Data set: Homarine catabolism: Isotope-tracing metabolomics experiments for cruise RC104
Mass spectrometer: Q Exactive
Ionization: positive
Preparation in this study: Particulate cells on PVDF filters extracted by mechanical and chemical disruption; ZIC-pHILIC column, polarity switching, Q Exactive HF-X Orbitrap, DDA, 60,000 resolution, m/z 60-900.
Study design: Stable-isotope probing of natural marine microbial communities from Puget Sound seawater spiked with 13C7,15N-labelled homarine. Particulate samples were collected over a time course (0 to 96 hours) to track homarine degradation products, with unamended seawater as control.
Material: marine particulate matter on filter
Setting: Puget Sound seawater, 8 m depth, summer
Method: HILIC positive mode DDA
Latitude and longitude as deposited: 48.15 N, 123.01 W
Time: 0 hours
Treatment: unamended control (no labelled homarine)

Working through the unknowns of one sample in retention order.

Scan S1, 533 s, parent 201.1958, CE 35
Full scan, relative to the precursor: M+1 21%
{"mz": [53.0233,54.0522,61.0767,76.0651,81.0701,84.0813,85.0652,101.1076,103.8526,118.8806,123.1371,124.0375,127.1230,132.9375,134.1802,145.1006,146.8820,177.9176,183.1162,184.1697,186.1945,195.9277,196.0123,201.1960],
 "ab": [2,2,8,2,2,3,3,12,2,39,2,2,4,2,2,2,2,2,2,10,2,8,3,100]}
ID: Losses from the precursor: NH3 to 184.1697. By mass alone: 127.1230 C7H15N2+, 101.1076 C5H13N2+, 85.0652 C5H9O+, 84.0813 C5H10N+, 61.0767 C2H9N2+. No confident formula. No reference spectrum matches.

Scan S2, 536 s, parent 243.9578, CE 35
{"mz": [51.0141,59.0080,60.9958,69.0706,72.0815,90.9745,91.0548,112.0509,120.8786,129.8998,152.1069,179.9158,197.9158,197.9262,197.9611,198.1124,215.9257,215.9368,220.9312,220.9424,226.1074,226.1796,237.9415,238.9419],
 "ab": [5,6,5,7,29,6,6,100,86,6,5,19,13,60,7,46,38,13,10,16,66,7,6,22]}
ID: Likely inorganic or metal-containing ion. The spectrum may be mixed.

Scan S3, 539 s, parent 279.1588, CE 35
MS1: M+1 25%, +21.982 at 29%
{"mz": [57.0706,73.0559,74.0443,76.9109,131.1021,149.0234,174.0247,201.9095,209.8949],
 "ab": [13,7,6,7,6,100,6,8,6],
 "assignment": ["C4H9+","","","","","C8H5O3+ loss of C8H18O","","",""]}
ID: [M+H]+ of C16H22O4; a weak lead is Dibutyl phthalate, CCCCOC(=O)c1ccccc1C(=O)OCCCC or something close to it. Likely class: Benzene and substituted derivatives.
Candidates for C16H22O4 [M+H]+, with the chance of each: Dibutyl phthalate, CCCCOC(=O)c1ccccc1C(=O)OCCCC: 53%; Diisobutyl phthalate, CC(C)COC(=O)c1ccccc1C(=O)OCC(C)C: 18%; MEHP, CCCCC(CC)COC(=O)c1ccccc1C(=O)O: 4%; not listed: 25%

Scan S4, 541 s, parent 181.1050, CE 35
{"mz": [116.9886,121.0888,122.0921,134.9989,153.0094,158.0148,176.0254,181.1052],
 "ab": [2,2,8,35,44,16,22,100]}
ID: Composition C10H14NO2+; not identified further. The selected precursor is its M+1 isotope peak. The spectrum may be mixed.

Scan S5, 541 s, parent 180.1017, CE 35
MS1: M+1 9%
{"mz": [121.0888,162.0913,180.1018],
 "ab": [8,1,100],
 "assignment": ["C8H11N+•","C10H12NO+ loss of H2O","C10H14NO2+ (precursor)"]}
ID: Ion C10H14NO2+, likely [M+H]+ of C10H13NO2; structure open.

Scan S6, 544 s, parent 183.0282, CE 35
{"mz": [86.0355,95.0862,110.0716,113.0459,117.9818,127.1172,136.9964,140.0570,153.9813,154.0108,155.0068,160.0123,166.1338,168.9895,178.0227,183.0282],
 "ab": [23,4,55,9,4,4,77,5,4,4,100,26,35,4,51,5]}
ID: No confident formula. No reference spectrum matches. The spectrum may be mixed.

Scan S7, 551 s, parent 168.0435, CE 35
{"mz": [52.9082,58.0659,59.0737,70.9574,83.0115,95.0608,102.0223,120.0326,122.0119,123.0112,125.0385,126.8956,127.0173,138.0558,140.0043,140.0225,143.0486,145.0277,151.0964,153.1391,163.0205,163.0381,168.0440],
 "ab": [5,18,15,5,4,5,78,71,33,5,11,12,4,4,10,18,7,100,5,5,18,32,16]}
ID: By mass alone: 95.0608 C5H7N2+. No confident formula. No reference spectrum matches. The spectrum may be mixed.

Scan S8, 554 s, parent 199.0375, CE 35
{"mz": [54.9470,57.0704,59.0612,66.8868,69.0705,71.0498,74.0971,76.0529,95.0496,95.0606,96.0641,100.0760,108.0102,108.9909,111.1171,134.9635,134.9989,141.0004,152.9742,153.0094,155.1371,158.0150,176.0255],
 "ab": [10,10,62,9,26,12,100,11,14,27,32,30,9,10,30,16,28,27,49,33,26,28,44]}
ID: By mass alone: 95.0606 C5H7N2+, 95.0496 C6H7O+, 71.0498 C4H7O+, 57.0704 C4H9+. No confident formula. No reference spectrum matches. The spectrum may be mixed.

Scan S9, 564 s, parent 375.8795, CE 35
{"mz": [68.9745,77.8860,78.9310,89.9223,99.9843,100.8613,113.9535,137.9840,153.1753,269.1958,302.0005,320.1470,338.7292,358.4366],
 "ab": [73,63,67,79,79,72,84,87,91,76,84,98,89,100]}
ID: Likely inorganic or metal-containing ion.

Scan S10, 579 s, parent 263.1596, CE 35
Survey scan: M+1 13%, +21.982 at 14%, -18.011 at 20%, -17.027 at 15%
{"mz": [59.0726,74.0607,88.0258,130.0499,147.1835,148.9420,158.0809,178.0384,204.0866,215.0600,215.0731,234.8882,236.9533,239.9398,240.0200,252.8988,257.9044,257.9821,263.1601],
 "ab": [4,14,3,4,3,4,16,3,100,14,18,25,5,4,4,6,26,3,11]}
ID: Losses from the precursor: C3H9N to 204.0866. By mass alone: 74.0607 C3H8NO+. Tentative formulas, best first: C11H23N2O5+ 0.25. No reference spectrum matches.

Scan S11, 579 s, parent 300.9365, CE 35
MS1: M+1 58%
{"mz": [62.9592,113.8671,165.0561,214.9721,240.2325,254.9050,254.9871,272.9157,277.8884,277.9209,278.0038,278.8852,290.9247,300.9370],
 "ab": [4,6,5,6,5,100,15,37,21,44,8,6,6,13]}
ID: Likely inorganic or metal-containing ion.

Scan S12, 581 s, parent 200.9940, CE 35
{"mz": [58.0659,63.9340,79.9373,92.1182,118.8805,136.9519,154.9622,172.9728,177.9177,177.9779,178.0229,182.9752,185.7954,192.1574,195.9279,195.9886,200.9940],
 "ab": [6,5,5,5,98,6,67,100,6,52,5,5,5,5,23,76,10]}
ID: Likely inorganic or metal-containing ion. The spectrum may be mixed.

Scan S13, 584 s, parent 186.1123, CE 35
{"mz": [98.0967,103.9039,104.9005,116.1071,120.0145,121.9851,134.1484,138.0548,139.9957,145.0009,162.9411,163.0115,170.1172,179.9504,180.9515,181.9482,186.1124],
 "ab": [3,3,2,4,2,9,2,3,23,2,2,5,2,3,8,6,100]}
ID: Tentative composition C9H16NO3+. A better scan would help confirm this. The spectrum may be mixed.

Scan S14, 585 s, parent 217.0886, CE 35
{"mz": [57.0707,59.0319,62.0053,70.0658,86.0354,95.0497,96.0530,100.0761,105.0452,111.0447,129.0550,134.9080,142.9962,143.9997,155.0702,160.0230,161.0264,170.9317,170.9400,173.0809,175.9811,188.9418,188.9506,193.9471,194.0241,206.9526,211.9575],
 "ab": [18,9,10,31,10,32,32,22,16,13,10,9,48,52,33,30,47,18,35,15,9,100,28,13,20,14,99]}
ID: Losses from the precursor: C4H8 to 161.0264. By mass alone: 155.0702 C8H11O3+, 129.0550 C6H9O3+, 111.0447 C6H7O2+, 95.0497 C6H7O+. No confident formula. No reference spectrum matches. The spectrum may be mixed.

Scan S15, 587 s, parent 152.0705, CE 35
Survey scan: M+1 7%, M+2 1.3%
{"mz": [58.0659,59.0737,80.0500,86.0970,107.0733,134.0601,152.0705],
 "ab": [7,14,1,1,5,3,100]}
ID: Ion C8H10NO2+, likely [M+H]+ of C8H9NO2; structure open.

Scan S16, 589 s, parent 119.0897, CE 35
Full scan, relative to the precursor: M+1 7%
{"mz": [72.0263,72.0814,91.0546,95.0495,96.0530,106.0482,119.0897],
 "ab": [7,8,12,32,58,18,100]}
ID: No confident formula. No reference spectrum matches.

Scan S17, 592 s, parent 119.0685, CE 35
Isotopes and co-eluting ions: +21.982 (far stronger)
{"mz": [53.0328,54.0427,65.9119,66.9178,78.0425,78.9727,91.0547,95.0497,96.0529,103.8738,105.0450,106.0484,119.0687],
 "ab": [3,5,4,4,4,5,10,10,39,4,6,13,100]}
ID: Tentative composition C8H8N+. The selected precursor is its M+1 isotope peak.

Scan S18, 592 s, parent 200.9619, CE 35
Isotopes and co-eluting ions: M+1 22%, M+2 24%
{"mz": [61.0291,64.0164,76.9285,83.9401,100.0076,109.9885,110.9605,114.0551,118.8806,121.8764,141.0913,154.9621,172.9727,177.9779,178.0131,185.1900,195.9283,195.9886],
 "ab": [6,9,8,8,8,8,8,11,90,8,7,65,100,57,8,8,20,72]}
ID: Likely inorganic or metal-containing ion.

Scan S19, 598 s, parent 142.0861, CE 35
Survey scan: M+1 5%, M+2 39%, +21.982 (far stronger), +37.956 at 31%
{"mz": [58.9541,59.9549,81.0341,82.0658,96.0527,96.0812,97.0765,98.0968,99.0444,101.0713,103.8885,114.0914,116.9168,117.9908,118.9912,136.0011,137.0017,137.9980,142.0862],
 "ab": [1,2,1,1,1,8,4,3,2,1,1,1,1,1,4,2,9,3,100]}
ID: Ion C7H12NO2+, likely [M+H]+ of C7H11NO2; structure open.
